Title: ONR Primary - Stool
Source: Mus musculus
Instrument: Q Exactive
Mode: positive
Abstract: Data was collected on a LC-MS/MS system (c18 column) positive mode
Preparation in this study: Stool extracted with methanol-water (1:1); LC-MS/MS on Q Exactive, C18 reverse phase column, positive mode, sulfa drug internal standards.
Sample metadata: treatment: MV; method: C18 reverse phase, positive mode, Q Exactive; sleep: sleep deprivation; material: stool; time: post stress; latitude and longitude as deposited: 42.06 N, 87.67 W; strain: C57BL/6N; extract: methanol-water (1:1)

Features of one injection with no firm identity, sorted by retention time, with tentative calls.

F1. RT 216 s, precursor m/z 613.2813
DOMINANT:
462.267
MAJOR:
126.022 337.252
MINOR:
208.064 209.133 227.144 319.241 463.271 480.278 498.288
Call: Tentatively 3-Sulfocholyltaurine, CC(CCC(=O)NCCS(=O)(=O)O)C1CCC2C3C(O)CC4CC(OS(=O)(=O)O)CCC4(C)C3CC(O)C12C or a related isomer (C26H45NO10S2, [M+NH4]+). Class: Steroids and steroid derivatives. Estimated probability 0.52.
Chance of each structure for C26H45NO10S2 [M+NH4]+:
3-Sulfocholyltaurine, CC(CCC(=O)NCCS(=O)(=O)O)C1CCC2C3C(O)CC4CC(OS(=O)(=O)O)CCC4(C)C3CC(O)C12C (28%)
CC(CCC(=O)NCCS(=O)(=O)O)C1CCC2C3C(OS(=O)(=O)O)CC4CC(O)CCC4(C)C3CC(O)C12C (14%)
CC(CCC(=O)NCCS(=O)(=O)O)C1CCC2C3C(O)CC4CC(O)CCC4(C)C3CC(OS(=O)(=O)O)C12C (in silico) (3%)
something else (55%)
Peak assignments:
480.278 = C22H42NO10+
462.267 = C22H40NO9+
227.144 = C16H19O+
208.064 = C7H14NO4S+
126.022 = C2H8NO3S+

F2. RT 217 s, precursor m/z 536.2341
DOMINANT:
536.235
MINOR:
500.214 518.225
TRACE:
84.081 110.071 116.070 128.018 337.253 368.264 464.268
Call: Tentative composition C24H34N5O9+. Estimated probability 0.66.
Chance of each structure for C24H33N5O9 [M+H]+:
Cc1cc2nc3c(=O)n(CCCCCCC(=O)O)c(=O)[nH]c3nc2cc1NCC(O)C(O)C(O)C(O)CO (6%)
Cc1cc2nc3c(=O)[nH]c(=O)nc-3n(CCCCCCC(=O)O)c2cc1NCC(O)C(O)C(O)C(O)CO (5%)
something else (89%)
Peak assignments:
536.235 = precursor
518.225 = C24H32N5O8+ loss of H2O
500.214 = C24H30N5O7+ loss of 2 H2O
128.018 = CH6NO6+
116.070 = C5H10NO2+
110.071 = C5H8N3+
84.081 = C5H10N+

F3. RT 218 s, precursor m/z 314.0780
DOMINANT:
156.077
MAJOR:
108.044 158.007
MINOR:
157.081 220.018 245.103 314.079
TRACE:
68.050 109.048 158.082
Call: Low-mass fragments fit 158.082 C7H12NO3+, 156.077 C6H10N3O2+, 108.044 C6H6NO+, 68.050 C4H6N+. Formula: undetermined. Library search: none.

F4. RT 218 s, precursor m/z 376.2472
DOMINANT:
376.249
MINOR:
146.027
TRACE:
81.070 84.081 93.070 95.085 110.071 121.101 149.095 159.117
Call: Tentative composition C22H34NO4+. Estimated probability 0.79.
Peak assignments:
376.249 = precursor
159.117 = C12H15+
149.095 = C10H13O+
121.101 = C9H13+
95.085 = C7H11+
93.070 = C7H9+
84.081 = C5H10N+
81.070 = C6H9+

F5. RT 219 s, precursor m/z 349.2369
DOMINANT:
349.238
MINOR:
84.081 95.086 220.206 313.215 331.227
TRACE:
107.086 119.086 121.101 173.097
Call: Mass differences fit H2O to 331.227. Low-mass fragments fit 121.101 C9H13+, 119.086 C9H11+, 107.086 C8H11+, 95.086 C7H11+, 84.081 C5H10N+. Formula: undetermined. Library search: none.

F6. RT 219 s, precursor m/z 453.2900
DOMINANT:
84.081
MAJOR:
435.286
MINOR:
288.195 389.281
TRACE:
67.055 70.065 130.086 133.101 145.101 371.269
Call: Low-mass fragments fit 84.081 C5H10N+, 70.065 C4H8N+. Formula: undetermined. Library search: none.

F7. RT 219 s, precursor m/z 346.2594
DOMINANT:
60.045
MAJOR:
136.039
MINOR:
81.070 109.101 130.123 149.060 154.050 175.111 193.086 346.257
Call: Tentative composition C18H36NO5+. This scan alone may not settle the call. Estimated probability 0.62.
Peak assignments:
346.257 = precursor
175.111 = C12H15O+
154.050 = C7H8NO3+
149.060 = C9H9O2+
136.039 = C7H6NO2+
130.123 = C7H16NO+
109.101 = C8H13+
81.070 = C6H9+
60.045 = C2H6NO+

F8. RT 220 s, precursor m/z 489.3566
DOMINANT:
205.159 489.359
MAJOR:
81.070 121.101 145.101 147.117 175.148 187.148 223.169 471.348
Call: Mass differences fit H2O to 471.348. Low-mass fragments fit 147.117 C11H15+, 145.101 C11H13+, 121.101 C9H13+, 81.070 C6H9+. Formula: undetermined. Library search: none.

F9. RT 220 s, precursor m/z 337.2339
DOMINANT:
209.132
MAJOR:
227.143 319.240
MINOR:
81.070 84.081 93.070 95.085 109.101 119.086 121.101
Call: Low-mass fragments fit 121.101 C9H13+, 119.086 C9H11+, 109.101 C8H13+, 95.085 C7H11+, 93.070 C7H9+, 84.081 C5H10N+, 81.070 C6H9+. Formula: undetermined. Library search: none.

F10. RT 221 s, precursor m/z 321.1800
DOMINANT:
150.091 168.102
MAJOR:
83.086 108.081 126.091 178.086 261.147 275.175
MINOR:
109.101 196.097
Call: Ion C17H25N2O4+, likely [M+H]+ of C17H24N2O4; structure open. This scan alone may not settle the call. Estimated probability 0.83.
Peak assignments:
275.175 = C16H23N2O2+ loss of CH2O2
261.147 = C16H21O3+ loss of CH4N2O
196.097 = C10H14NO3+
178.086 = C10H12NO2+
168.102 = C9H14NO2+
150.091 = C9H12NO+
126.091 = C7H12NO+
109.101 = C8H13+
108.081 = C7H10N+
83.086 = C6H11+

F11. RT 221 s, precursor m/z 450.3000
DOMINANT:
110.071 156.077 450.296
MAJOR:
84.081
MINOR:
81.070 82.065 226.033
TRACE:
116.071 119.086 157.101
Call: Low-mass fragments fit 157.101 C12H13+, 156.077 C6H10N3O2+, 119.086 C9H11+, 116.071 C5H10NO2+, 110.071 C5H8N3+, 84.081 C5H10N+, 82.065 C5H8N+, 81.070 C6H9+. Formula: undetermined. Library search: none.

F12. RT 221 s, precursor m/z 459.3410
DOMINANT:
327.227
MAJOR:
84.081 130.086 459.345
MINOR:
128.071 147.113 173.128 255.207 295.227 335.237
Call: Ion C24H47N2O6+, likely [M+H]+ of C24H46N2O6; structure open. Class: Carboxylic acids and derivatives. Estimated probability 0.73.
Peak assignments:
459.345 = precursor
327.227 = C17H31N2O4+
295.227 = C18H31O3+
255.207 = C14H27N2O2+
173.128 = C8H17N2O2+
147.113 = C6H15N2O2+
130.086 = C6H12NO2+
128.071 = C6H10NO2+
84.081 = C5H10N+

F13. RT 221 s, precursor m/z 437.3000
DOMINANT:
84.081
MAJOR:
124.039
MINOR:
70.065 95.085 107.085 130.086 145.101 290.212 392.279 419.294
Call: Mass differences fit CH3NO to 392.279. Low-mass fragments fit 145.101 C11H13+, 130.086 C6H12NO2+, 124.039 C6H6NO2+, 107.085 C8H11+, 95.085 C7H11+, 84.081 C5H10N+, 70.065 C4H8N+. Formula: undetermined. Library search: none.

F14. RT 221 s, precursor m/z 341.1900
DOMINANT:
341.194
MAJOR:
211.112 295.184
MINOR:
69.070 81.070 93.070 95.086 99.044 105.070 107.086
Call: Low-mass fragments fit 107.086 C8H11+, 105.070 C8H9+, 99.044 C5H7O2+, 95.086 C7H11+, 93.070 C7H9+, 81.070 C6H9+, 69.070 C5H9+. Ranked ion formulas (unconfirmed): C17H29N2O3S+ (96% of fragment height). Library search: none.

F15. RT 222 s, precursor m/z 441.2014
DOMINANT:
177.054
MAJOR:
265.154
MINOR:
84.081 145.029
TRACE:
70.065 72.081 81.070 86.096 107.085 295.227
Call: [M+H]+ of C24H28N2O6, probably Diferuloyl putrescine, COc1cc(C=CC(=O)NCCCCNC(=O)C=Cc2ccc(O)c(OC)c2)ccc1O. Class: Cinnamic acids and derivatives. Estimated probability 0.90.
Chance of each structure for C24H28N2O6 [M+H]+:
Diferuloyl putrescine, COc1cc(C=CC(=O)NCCCCNC(=O)C=Cc2ccc(O)c(OC)c2)ccc1O (90%)
something else (10%)
Peak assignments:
265.154 = C14H21N2O3+ (*NCCCCNC(=O)C=Cc1ccc(O)c(OC)c1)
177.054 = C10H9O3+ feruloyl acylium
145.029 = C9H5O2+
107.085 = C8H11+
84.081 = C5H10N+
81.070 = C6H9+
72.081 = C4H10N+
70.065 = C4H8N+
